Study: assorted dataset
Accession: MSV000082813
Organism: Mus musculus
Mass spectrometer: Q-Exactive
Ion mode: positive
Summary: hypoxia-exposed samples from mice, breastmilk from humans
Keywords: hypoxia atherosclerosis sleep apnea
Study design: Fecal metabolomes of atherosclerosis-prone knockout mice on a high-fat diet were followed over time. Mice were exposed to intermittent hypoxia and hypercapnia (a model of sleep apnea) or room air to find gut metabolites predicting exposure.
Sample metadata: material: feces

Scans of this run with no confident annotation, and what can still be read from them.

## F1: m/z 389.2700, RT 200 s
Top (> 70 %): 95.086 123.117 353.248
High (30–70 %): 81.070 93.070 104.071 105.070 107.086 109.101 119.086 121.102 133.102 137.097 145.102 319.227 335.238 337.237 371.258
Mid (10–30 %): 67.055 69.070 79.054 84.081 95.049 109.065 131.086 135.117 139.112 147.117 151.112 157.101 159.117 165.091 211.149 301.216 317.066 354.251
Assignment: Losses from the precursor: 3 H2O to 335.238. By mass alone: 159.117 C12H15+, 157.101 C12H13+, 151.112 C10H15O+, 147.117 C11H15+, 145.102 C11H13+, 139.112 C9H15O+, 137.097 C9H13O+, 135.117 C10H15+, 133.102 C10H13+, 131.086 C10H11+, 123.117 C9H15+, 119.086 C9H11+, 109.101 C8H13+, 109.065 C7H9O+, 107.086 C8H11+, 105.070 C8H9+, 104.071 C4H10NO2+, 95.086 C7H11+, 95.049 C6H7O+, 93.070 C7H9+, 84.081 C5H10N+, 81.070 C6H9+, 79.054 C6H7+, 69.070 C5H9+, 67.055 C5H7+.

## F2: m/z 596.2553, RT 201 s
Top (> 70 %): 86.097 [C5H12N+] 126.022 [C2H8NO3S+]
High (30–70 %): 120.081 [C8H10N+] 209.133 [C16H17+] 319.243 [C24H31+] 337.253 [C24H33O+] 462.268
Mid (10–30 %): 70.066 [C4H8N+] 72.081 [C4H10N+] 81.070 [C6H9+] 84.081 [C5H10N+] 95.086 [C7H11+] 110.072 121.102 133.102 [C10H13+] 136.077 [C8H10NO+] 159.117 [C12H15+] 175.087 184.074 [C9H12O4+•] 199.149 [C15H19+] 208.064 [C7H14NO4S+] 213.165 [C16H21+] 227.144 [C16H19O+] 227.180 [C17H23+] 338.257 344.171 345.180 346.181 463.271 470.267 480.278
Low (≤ 10 %): 107.086 [C8H11+] 119.086 [C9H11+] 166.087 [C9H12NO2+] 334.156 481.281 [C26H41O8+]
Assignment: [M+H]+ of C26H45NO10S2; a weak lead is 3-Sulfocholyltaurine, CC(CCC(=O)NCCS(=O)(=O)O)C1CCC2C3C(O)CC4CC(OS(=O)(=O)O)CCC4(C)C3CC(O)C12C or something close to it. Class: Steroids and steroid derivatives.

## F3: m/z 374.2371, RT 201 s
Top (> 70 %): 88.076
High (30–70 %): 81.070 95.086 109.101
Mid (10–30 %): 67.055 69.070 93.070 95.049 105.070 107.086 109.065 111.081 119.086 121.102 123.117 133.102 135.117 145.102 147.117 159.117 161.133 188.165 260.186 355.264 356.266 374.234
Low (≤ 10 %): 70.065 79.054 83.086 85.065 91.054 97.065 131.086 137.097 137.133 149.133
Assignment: By mass alone: 161.133 C12H17+, 159.117 C12H15+, 149.133 C11H17+, 147.117 C11H15+, 145.102 C11H13+, 137.133 C10H17+, 137.097 C9H13O+, 135.117 C10H15+, 133.102 C10H13+, 131.086 C10H11+, 123.117 C9H15+, 119.086 C9H11+, 111.081 C7H11O+, 109.101 C8H13+, 109.065 C7H9O+, 107.086 C8H11+, 105.070 C8H9+, 97.065 C6H9O+, 95.086 C7H11+, 95.049 C6H7O+, 93.070 C7H9+, 91.054 C7H7+, 88.076 C4H10NO+, 85.065 C5H9O+, 83.086 C6H11+, 81.070 C6H9+, 79.054 C6H7+, 70.065 C4H8N+, 69.070 C5H9+, 67.055 C5H7+. Formula candidates: C19H36NO4S+ (score 0.48, explains 95%).

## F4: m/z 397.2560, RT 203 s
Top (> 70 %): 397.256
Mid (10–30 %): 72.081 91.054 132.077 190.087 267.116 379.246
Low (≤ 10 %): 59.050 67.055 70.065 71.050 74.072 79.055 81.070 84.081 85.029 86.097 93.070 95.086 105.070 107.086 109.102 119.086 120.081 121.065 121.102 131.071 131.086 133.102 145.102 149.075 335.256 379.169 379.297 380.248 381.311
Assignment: Losses from the precursor: H2O to 379.246. By mass alone: 145.102 C11H13+, 133.102 C10H13+, 131.086 C10H11+, 131.071 C6H11O3+, 121.065 C8H9O+, 120.081 C8H10N+, 119.086 C9H11+, 109.102 C8H13+, 107.086 C8H11+, 105.070 C8H9+, 95.086 C7H11+, 93.070 C7H9+, 91.054 C7H7+, 86.097 C5H12N+, 85.029 C4H5O2+, 84.081 C5H10N+, 81.070 C6H9+, 79.055 C6H7+, 74.072 C2H8N3+, 72.081 C4H10N+, 71.050 C4H7O+, 70.065 C4H8N+, 67.055 C5H7+, 59.050 C3H7O+.

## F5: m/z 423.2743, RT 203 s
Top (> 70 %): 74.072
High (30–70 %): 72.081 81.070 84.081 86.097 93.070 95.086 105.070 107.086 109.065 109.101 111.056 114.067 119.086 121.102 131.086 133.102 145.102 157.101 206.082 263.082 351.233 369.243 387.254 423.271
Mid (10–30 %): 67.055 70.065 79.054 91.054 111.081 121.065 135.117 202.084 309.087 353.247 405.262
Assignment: Losses from the precursor: 2 H2O to 387.254, 3 H2O to 369.243. By mass alone: 157.101 C12H13+, 145.102 C11H13+, 135.117 C10H15+, 133.102 C10H13+, 131.086 C10H11+, 121.065 C8H9O+, 119.086 C9H11+, 114.067 C4H8N3O+, 111.081 C7H11O+, 111.056 C5H7N2O+, 109.101 C8H13+, 109.065 C7H9O+, 107.086 C8H11+, 105.070 C8H9+, 95.086 C7H11+, 93.070 C7H9+, 91.054 C7H7+, 86.097 C5H12N+, 84.081 C5H10N+, 81.070 C6H9+, 79.054 C6H7+, 74.072 C2H8N3+, 72.081 C4H10N+, 70.065 C4H8N+, 67.055 C5H7+.

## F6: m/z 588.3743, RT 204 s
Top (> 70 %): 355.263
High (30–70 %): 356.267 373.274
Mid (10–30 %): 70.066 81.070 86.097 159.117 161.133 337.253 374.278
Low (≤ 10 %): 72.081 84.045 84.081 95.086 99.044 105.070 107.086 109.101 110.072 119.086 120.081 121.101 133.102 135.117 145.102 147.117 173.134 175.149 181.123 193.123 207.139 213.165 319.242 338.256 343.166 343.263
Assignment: Ion formula C30H54NO10+; adduct and structure open. Much of the strong signal is not assigned to this ion.

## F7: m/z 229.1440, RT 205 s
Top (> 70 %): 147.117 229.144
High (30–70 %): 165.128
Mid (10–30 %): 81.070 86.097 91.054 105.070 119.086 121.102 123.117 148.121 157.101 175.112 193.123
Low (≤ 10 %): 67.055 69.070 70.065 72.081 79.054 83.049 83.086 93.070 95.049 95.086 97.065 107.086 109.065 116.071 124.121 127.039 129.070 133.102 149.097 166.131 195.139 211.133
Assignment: Losses from the precursor: 2 H2O to 193.123, 3 H2O to 175.112, CH2O2 + H2O to 165.128. By mass alone: 165.128 C11H17O+, 123.117 C9H15+, 109.065 C7H9O+, 107.086 C8H11+, 97.065 C6H9O+, 95.086 C7H11+, 93.070 C7H9+, 86.097 C5H12N+, 81.070 C6H9+, 72.081 C4H10N+, 70.065 C4H8N+, 69.070 C5H9+, 67.055 C5H7+.

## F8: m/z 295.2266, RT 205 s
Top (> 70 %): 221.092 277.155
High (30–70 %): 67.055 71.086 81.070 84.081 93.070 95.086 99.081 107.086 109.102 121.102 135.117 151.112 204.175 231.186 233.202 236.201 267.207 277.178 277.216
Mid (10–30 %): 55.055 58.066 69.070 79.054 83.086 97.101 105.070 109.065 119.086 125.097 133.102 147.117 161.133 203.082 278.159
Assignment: Losses from the precursor: H2O to 277.216. By mass alone: 161.133 C12H17+, 151.112 C10H15O+, 147.117 C11H15+, 135.117 C10H15+, 133.102 C10H13+, 125.097 C8H13O+, 119.086 C9H11+, 109.102 C8H13+, 109.065 C7H9O+, 107.086 C8H11+, 105.070 C8H9+, 99.081 C6H11O+, 97.101 C7H13+, 95.086 C7H11+, 93.070 C7H9+, 84.081 C5H10N+, 83.086 C6H11+, 81.070 C6H9+, 79.054 C6H7+, 71.086 C5H11+, 69.070 C5H9+, 67.055 C5H7+, 58.066 C3H8N+, 55.055 C4H7+.
